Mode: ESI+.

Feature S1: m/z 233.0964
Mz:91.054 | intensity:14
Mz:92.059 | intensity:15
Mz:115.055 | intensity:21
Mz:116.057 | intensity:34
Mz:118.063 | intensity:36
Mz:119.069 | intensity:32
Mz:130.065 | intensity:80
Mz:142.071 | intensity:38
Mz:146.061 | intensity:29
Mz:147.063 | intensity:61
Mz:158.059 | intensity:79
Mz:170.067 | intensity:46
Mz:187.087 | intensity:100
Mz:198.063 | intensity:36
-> Small ions: 115.055 C9H7+. No formula scored well. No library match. RT 121 s.

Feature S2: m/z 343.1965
Mz:70.067 | intensity:20
Mz:86.098 | intensity:48 | ion:C5H12N+
Mz:116.070 | intensity:23 | ion:C5H10NO2+
Mz:125.071 | intensity:14 | ion:C6H9N2O+
Mz:138.093 | intensity:10 | ion:C8H12NO+
Mz:171.079 | intensity:20
Mz:183.112 | intensity:29 | ion:C9H15N2O2+
Mz:195.077 | intensity:23 | ion:C9H11N2O3+
Mz:196.061 | intensity:100 | ion:C9H10NO4+
Mz:200.139 | intensity:9 | ion:C9H18N3O2+
Mz:211.108 | intensity:18 | ion:C10H15N2O3+
Mz:213.086 | intensity:22 | ion:C9H13N2O4+
Mz:228.134 | intensity:34 | ion:C10H18N3O3+
Mz:230.112 | intensity:10 | ion:C9H16N3O4+
-> Tentatively Leu-Asn-Pro, CC(C)CC(N)C(=O)NC(CC(N)=O)C(=O)N1CCCC1C(=O)O or a related isomer (C15H26N4O5, [M+H]+). Estimated probability 0.51. RT 123 s.
Chance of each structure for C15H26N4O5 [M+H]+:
  Leu-Asn-Pro, CC(C)CC(N)C(=O)NC(CC(N)=O)C(=O)N1CCCC1C(=O)O (0.51)
  Ile-Asn-Pro, CCC(C)C(N)C(=O)NC(CC(N)=O)C(=O)N1CCCC1C(=O)O (0.08)
  something else (0.41)

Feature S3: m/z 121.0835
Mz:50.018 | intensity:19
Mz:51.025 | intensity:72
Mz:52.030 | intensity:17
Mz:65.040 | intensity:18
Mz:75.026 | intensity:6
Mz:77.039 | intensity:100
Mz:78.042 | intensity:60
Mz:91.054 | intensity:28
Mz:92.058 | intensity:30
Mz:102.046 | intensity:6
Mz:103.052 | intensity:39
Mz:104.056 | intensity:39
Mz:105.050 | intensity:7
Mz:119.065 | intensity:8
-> Composition C8H10N+; not identified further. The selected precursor is its M+1 isotope peak. RT 121 s.

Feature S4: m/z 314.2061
Mz:70.069 | intensity:13
Mz:88.113 | intensity:53 | ion:C5H14N+
Mz:98.059 | intensity:17
Mz:120.081 | intensity:25 | ion:C8H10N+
Mz:130.089 | intensity:22
Mz:156.066 | intensity:20 | ion:C7H10NO3+
Mz:166.085 | intensity:11 | ion:C9H12NO2+
Mz:181.133 | intensity:11 | ion:C10H17N2O+
Mz:182.115 | intensity:10 | ion:C5H16N3O4+
Mz:196.110 | intensity:11
Mz:227.142 | intensity:36
Mz:254.131 | intensity:12
Mz:255.134 | intensity:100 | ion:C12H19N2O4+ (loss of C3H9N)
Mz:297.156 | intensity:28
-> Tentative composition C15H28N3O4+. Estimated probability 0.56. RT 120 s.

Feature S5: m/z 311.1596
Mz:69.071 | intensity:14
Mz:86.097 | intensity:100 | ion:C5H12N+
Mz:96.044 | intensity:69 | ion:C5H6NO+
Mz:120.080 | intensity:18 | ion:C8H10N+
Mz:135.044 | intensity:27 | ion:C8H7O2+
Mz:136.074 | intensity:13
Mz:152.068 | intensity:29
Mz:178.081 | intensity:18
Mz:181.047 | intensity:18
Mz:198.075 | intensity:23 | ion:C9H12NO4+
Mz:224.095 | intensity:17
Mz:251.982 | intensity:14
Mz:265.152 | intensity:14
Mz:293.160 | intensity:22
-> C15H23N2O5+; most likely C15H22N2O5 as [M+H]+. No structure assigned. Estimated probability 0.81. RT 124 s.
Chance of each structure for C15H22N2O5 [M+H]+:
  CC(C)CC(N)C(=O)NC(Cc1ccc(O)c(O)c1)C(=O)O (0.18)
  CCCCC(N)C(=O)NC(Cc1ccc(O)c(O)c1)C(=O)O (0.08)
  CCC(C)C(N)C(=O)NC(Cc1ccc(O)c(O)c1)C(=O)O (in silico) (0.04)
  something else (0.70)

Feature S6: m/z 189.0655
Mz:77.040 | intensity:57
Mz:79.055 | intensity:38 | ion:C6H7+
Mz:93.046 | intensity:43 | ion:C5H5N2+ (loss of C5H4O2)
Mz:95.023 | intensity:25 | ion:C4H3N2O+ (loss of C6H6O)
Mz:104.050 | intensity:37 | ion:C7H6N+ (loss of C3H3NO2)
Mz:106.065 | intensity:47 | ion:C7H8N+ (loss of C3HNO2)
Mz:131.059 | intensity:53
Mz:132.069 | intensity:35
Mz:133.075 | intensity:46
Mz:134.061 | intensity:26 | ion:C8H8NO+ (loss of C2HNO)
Mz:160.062 | intensity:42
Mz:161.069 | intensity:41
Mz:162.057 | intensity:28
Mz:189.066 | intensity:100 | ion:C10H9N2O2+ (precursor)
-> Composition C10H9N2O2+; not identified further. May be an in-source fragment. Estimated probability 1.00. RT 123 s.

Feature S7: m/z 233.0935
Mz:103.053 | intensity:12 | ion:C8H7+
Mz:116.058 | intensity:15
Mz:118.064 | intensity:16 | ion:C8H8N+
Mz:119.069 | intensity:15
Mz:128.051 | intensity:16 | ion:C9H6N+
Mz:130.065 | intensity:98 | ion:C9H8N+
Mz:142.072 | intensity:25
Mz:146.060 | intensity:18 | ion:C9H8NO+ (loss of C3H5NO2)
Mz:147.064 | intensity:27
Mz:158.060 | intensity:92 | ion:C10H8NO+ (loss of C2H5NO2)
Mz:169.070 | intensity:10
Mz:170.065 | intensity:26
Mz:187.086 | intensity:100 | ion:C11H11N2O+ (loss of CH2O2)
Mz:198.062 | intensity:20
-> Tentative composition C12H13N2O3+. The call may need more than this one scan. Estimated probability 0.60. RT 120 s.
Chance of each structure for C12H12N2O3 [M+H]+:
  2-oxospiro[1H-indole-3,4'-pyrrolidine]-2'-carboxylic acid, O=C(O)C1CC2(CN1)C(=O)Nc1ccccc12 (0.25)
  O=C(O)C1CCC2Nc3ccccc3C(=O)N21 (0.12)
  something else (0.63)

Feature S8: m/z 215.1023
Mz:55.057 | intensity:23
Mz:70.066 | intensity:23 | ion:C4H8N+
Mz:72.082 | intensity:60 | ion:C4H10N+
Mz:82.065 | intensity:29 | ion:C5H8N+
Mz:85.041 | intensity:56 | ion:C3H5N2O+
Mz:86.098 | intensity:14
Mz:99.092 | intensity:58 | ion:C5H11N2+
Mz:113.034 | intensity:23 | ion:C4H5N2O2+
Mz:116.070 | intensity:11 | ion:C5H10NO2+ (loss of C4H5NO2)
Mz:127.085 | intensity:100
Mz:155.082 | intensity:21 | ion:C7H11N2O2+ (loss of C2H4O2)
Mz:169.065 | intensity:11
Mz:197.093 | intensity:51 | ion:C9H13N2O3+ (loss of H2O)
Mz:215.106 | intensity:21
-> C9H15N2O4+; most likely C9H14N2O4 as [M+H]+. No structure assigned. Likely class: Carboxylic acids and derivatives. Estimated probability 0.94. RT 123 s.

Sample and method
Source given for the study: vinegar
Acquired on: Agilent 5977B,  TripleTOF5600
Material: commercial vinegar
Project: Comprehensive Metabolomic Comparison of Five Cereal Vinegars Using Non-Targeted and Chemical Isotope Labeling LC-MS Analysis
